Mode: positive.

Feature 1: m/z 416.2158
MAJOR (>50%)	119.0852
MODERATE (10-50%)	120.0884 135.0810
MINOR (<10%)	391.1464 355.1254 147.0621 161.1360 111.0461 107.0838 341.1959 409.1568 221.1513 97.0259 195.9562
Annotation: By mass alone: 135.0810 C9H11O+, 119.0852 C9H11+. Formula: undetermined. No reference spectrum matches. Elutes at 5.2 min.

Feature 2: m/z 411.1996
MAJOR (>50%)	411.1983 [C19H32NaO8+ precursor]
MODERATE (10-50%)	409.2188 149.1327 [C11H17+] 351.1782 [C17H28NaO6+ (loss of C2H4O2)]
MINOR (<10%)	405.1662 289.1783 119.0878 352.1833 291.1590 [C17H23O4+] 107.0827 81.0694 [C6H9+] 349.1980 [C18H30NaO5+ (loss of CH2O3)] 150.1390 133.0990
Annotation: C19H32NaO8+; most likely C19H32O8 as [M+Na]+. No structure assigned. Elutes at 5.2 min.

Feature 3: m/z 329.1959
MAJOR (>50%)	149.1330 [C11H17+]
MODERATE (10-50%)	121.1012 [C9H13+] 107.0858 [C8H11+]
MINOR (<10%)	93.0690 [C7H9+] 289.1526 269.1771 150.1300 135.1138 144.8588 189.1652 77.0052 109.1028 327.2045 209.1941
Annotation: C17H29O6+; most likely C17H28O6 as [M+H]+. No structure assigned. A better scan would help confirm this. Elutes at 5.2 min.

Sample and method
Organism: Homo sapiens
MS platform: maXis
Study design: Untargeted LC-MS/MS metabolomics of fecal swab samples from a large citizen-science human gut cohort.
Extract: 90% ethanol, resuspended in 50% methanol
Material: feces
Title: AmericanGut3K dataset
Repository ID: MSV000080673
